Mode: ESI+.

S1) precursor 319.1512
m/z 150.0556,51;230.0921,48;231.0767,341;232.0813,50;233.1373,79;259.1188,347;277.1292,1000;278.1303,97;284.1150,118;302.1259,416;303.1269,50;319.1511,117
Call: Best ion formula, uncertain: C14H19N6O3+. This scan alone may not settle the call. (p = 0.75). Retention time: 2.0 min.
Peak assignments: 150.0556 C8H8NO2+; 230.0921 C12H12N3O2+ (loss of C2H7N3O); 231.0767 C12H11N2O3+ (loss of C2H8N4); 259.1188 C13H15N4O2+ (loss of CH4N2O); 277.1292 C13H17N4O3+ (loss of CH2N2); 284.1150 C14H14N5O2+ (loss of H2O + NH3); 302.1259 C14H16N5O3+ (loss of NH3); 319.1511 C14H19N6O3+ precursor

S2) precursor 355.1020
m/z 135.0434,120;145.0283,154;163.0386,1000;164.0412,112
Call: Likely Chlorogenic Acid, O=C(C=Cc1ccc(O)c(O)c1)OC1CC(O)(C(=O)O)CC(O)C1O (C16H18O9, [M+H]+). Likely class: Cinnamic acids and derivatives. (p = 0.87). Retention time: 2.1 min.
Peak assignments: 135.0434 C8H7O2+; 145.0283 C9H5O2+; 163.0386 C9H7O3+ caffeoyl acylium
Ranked candidates for C16H18O9 [M+H]+: Chlorogenic Acid, O=C(C=Cc1ccc(O)c(O)c1)OC1CC(O)(C(=O)O)CC(O)C1O, p=0.87; Cryptochlorogenic acid, O=C(C=Cc1ccc(O)c(O)c1)OC1C(O)CC(O)(C(=O)O)CC1O, p=0.04; none of these, p=0.09

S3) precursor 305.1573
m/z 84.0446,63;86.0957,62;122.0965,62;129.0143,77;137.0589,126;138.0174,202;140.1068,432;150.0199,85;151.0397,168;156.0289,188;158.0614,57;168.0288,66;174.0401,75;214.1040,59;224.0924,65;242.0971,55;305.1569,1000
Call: Low-mass fragments fit 122.0965 C8H12N+, 86.0957 C5H12N+, 84.0446 C4H6NO+. Retention time: 2.2 min.

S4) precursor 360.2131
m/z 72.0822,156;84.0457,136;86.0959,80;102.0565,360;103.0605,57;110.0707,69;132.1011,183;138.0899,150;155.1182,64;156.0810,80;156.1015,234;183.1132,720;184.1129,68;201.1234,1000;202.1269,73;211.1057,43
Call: Tentatively Glu-Val-Leu, CC(C)CC(NC(=O)C(NC(=O)C(N)CCC(=O)O)C(C)C)C(=O)O or a related isomer (C16H29N3O6, [M+H]+). (p = 0.52). Retention time: 2.6 min.
Peak assignments: 86.0959 C5H12N+; 110.0707 C5H8N3+; 132.1011 C6H14NO2+; 155.1182 C8H15N2O+; 156.0810 C11H10N+; 156.1015 C8H14NO2+; 183.1132 C9H15N2O2+; 184.1129 C13H14N+; 201.1234 C9H17N2O3+
Ranked candidates for C16H29N3O6 [M+H]+: Glu-Val-Leu, CC(C)CC(NC(=O)C(NC(=O)C(N)CCC(=O)O)C(C)C)C(=O)O, p=0.32; Glu-Val-Ile, CCC(C)C(NC(=O)C(NC(=O)C(N)CCC(=O)O)C(C)C)C(=O)O, p=0.11; none of these, p=0.57

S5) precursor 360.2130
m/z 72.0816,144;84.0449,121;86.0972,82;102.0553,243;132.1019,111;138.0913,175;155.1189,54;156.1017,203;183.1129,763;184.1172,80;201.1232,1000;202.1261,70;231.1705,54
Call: Tentatively Glu-Val-Leu, CC(C)CC(NC(=O)C(NC(=O)C(N)CCC(=O)O)C(C)C)C(=O)O or a related isomer (C16H29N3O6, [M+H]+). (p = 0.52). Retention time: 2.6 min.
Peak assignments: 72.0816 C4H10N+; 84.0449 C4H6NO+; 86.0972 C5H12N+; 102.0553 C4H8NO2+; 132.1019 C6H14NO2+; 138.0913 C8H12NO+; 156.1017 C8H14NO2+; 183.1129 C9H15N2O2+; 201.1232 C9H17N2O3+; 231.1705 C11H23N2O3+
Ranked candidates for C16H29N3O6 [M+H]+: Glu-Val-Leu, CC(C)CC(NC(=O)C(NC(=O)C(N)CCC(=O)O)C(C)C)C(=O)O, p=0.32; Glu-Val-Ile, CCC(C)C(NC(=O)C(NC(=O)C(N)CCC(=O)O)C(C)C)C(=O)O, p=0.11; none of these, p=0.57

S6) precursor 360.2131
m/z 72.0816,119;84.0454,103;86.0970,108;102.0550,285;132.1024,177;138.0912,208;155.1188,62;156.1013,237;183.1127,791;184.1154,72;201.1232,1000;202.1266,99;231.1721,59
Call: Tentatively Glu-Val-Leu, CC(C)CC(NC(=O)C(NC(=O)C(N)CCC(=O)O)C(C)C)C(=O)O or a related isomer (C16H29N3O6, [M+H]+). (p = 0.52). Retention time: 2.7 min.
Peak assignments: 72.0816 C4H10N+; 86.0970 C5H12N+; 102.0550 C4H8NO2+; 132.1024 C6H14NO2+; 138.0912 C8H12NO+; 156.1013 C8H14NO2+; 183.1127 C9H15N2O2+; 201.1232 C9H17N2O3+
Ranked candidates for C16H29N3O6 [M+H]+: Glu-Val-Leu, CC(C)CC(NC(=O)C(NC(=O)C(N)CCC(=O)O)C(C)C)C(=O)O, p=0.32; Glu-Val-Ile, CCC(C)C(NC(=O)C(NC(=O)C(N)CCC(=O)O)C(C)C)C(=O)O, p=0.11; none of these, p=0.57

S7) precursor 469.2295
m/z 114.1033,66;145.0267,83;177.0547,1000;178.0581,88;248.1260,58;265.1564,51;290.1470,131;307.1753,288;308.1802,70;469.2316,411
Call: C21H33N4O8+; most likely C21H32N4O8 as [M+H]+. No structure assigned. (p = 0.77). Retention time: 2.8 min.
Peak assignments: 114.1033 C5H12N3+; 177.0547 C10H9O3+; 469.2316 C21H33N4O8+ precursor

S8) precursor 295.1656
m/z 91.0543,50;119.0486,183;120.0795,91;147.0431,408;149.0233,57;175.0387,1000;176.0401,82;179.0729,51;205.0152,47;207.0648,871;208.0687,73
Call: Composition C15H23N2O4+; not identified further. (p = 0.99). Retention time: 2.9 min.
Peak assignments: 91.0543 C7H7+; 119.0486 C8H7O+; 120.0795 C8H10N+; 147.0431 C9H7O2+; 149.0233 C8H5O3+; 207.0648 C11H11O4+ (loss of C4H12N2)

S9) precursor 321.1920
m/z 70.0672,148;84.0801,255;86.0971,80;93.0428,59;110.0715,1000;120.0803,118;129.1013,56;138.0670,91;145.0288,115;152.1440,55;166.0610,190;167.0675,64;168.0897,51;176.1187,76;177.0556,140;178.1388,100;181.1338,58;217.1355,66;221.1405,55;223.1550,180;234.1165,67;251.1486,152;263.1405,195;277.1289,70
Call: C16H25N4O3+; most likely C16H24N4O3 as [M+H]+. No structure assigned. Likely class: Cinnamic acids and derivatives. This scan alone may not settle the call. (p = 0.86). Retention time: 2.9 min.
Peak assignments: 84.0801 C5H10N+; 86.0971 C5H12N+; 110.0715 C5H8N3+; 120.0803 C8H10N+; 129.1013 C6H13N2O+; 145.0288 C9H5O2+; 152.1440 C10H18N+; 166.0610 C7H8N3O2+; 176.1187 C10H14N3+; 181.1338 C10H17N2O+; 223.1550 C11H19N4O+ (loss of C5H6O2); 251.1486 C12H19N4O2+ (loss of C4H6O); 277.1289 C13H17N4O3+ (loss of C3H8)
Ranked candidates for C16H24N4O3 [M+H]+: CN=C(N)NCCCCNC(=O)C=Cc1ccc(O)c(OC)c1 (in silico), p=0.16; none of these, p=0.84

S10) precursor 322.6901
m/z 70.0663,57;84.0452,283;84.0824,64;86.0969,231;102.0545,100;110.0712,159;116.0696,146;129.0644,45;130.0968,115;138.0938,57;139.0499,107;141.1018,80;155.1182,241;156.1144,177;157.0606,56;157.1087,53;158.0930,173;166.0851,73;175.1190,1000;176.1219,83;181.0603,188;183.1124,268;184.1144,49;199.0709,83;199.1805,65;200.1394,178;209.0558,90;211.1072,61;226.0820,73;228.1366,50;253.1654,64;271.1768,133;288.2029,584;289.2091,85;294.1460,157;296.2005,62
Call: Low-mass fragments fit 116.0696 C5H10NO2+, 102.0545 C4H8NO2+, 86.0969 C5H12N+, 84.0452 C4H6NO+. Often a marker: 86.0969 (leucine or isoleucine immonium), 84.0452 (glutamate or glutamine fragment); isomers are possible. Retention time: 2.9 min.

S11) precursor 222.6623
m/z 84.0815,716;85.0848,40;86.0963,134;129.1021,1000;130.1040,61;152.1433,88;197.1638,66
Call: Not annotated. Retention time: 2.9 min.

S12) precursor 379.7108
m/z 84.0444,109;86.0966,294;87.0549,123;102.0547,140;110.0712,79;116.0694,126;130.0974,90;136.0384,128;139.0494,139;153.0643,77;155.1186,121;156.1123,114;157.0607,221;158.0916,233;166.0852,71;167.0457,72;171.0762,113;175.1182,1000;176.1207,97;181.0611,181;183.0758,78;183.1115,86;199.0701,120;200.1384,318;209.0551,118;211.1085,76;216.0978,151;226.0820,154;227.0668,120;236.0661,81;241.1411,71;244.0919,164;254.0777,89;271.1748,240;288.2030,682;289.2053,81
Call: Low-mass fragments fit 158.0916 C6H12N3O2+, 156.1123 C7H14N3O+, 155.1186 C8H15N2O+, 139.0494 C6H7N2O2+, 116.0694 C5H10NO2+, 102.0547 C4H8NO2+, 87.0549 C3H7N2O+, 86.0966 C5H12N+, 84.0444 C4H6NO+. Often a marker: 86.0966 (leucine or isoleucine immonium); isomers are possible. Retention time: 3.0 min.

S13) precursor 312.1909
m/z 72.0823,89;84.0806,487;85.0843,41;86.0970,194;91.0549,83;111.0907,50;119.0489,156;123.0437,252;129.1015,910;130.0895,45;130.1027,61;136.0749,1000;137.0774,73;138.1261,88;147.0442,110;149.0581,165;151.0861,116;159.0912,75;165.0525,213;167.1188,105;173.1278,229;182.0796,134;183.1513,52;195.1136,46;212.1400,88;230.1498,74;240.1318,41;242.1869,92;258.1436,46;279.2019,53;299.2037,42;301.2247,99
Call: Low-mass fragments fit 167.1188 C9H15N2O+, 91.0549 C7H7+, 86.0970 C5H12N+, 84.0806 C5H10N+. Often a marker: 86.0970 (leucine or isoleucine immonium), 84.0806 (lysine or pipecolate immonium); isomers are possible. Tentative formulas, best first: C15H26N3O4+ 0.50. Retention time: 3.1 min.

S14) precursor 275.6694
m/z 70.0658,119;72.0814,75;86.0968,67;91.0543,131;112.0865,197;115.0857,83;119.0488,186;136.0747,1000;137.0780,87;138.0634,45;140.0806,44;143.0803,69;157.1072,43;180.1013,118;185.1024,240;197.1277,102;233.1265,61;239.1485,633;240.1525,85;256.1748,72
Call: Low-mass fragments fit 72.0814 C4H10N+, 70.0658 C4H8N+. Retention time: 3.2 min.

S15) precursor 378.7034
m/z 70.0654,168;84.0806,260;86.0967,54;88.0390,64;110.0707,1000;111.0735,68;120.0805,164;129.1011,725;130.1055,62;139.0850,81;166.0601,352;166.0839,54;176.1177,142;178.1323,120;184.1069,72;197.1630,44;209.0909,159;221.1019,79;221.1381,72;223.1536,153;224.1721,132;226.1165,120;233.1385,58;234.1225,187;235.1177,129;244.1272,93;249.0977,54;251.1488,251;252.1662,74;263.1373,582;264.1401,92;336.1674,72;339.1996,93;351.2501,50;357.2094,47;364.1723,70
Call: Low-mass fragments fit 120.0805 C8H10N+, 110.0707 C5H8N3+, 88.0390 C3H6NO2+, 86.0967 C5H12N+, 84.0806 C5H10N+, 70.0654 C4H8N+. Often a marker: 120.0805 (phenylalanine immonium), 110.0707 (histidine immonium), 84.0806 (lysine or pipecolate immonium); isomers are possible. Retention time: 3.2 min.

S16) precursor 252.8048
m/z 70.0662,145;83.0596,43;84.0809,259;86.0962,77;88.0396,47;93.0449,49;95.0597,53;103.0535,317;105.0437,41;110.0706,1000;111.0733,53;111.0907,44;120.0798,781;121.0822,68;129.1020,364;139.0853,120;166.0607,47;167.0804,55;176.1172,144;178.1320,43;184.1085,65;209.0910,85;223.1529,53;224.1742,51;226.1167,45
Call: No confident match or formula. Retention time: 3.2 min.

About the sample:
Source given for the study: food metagenome
Instrument: maXis
Method: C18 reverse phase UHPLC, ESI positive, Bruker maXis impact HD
Food category: food_source_plant
Material: Pepper_hot_chili_raw
Extract: ethanol-water (19:1)
Setting: solid material, frozen
Data set: GFOP - Food - Beverage - Data set 1
Tags: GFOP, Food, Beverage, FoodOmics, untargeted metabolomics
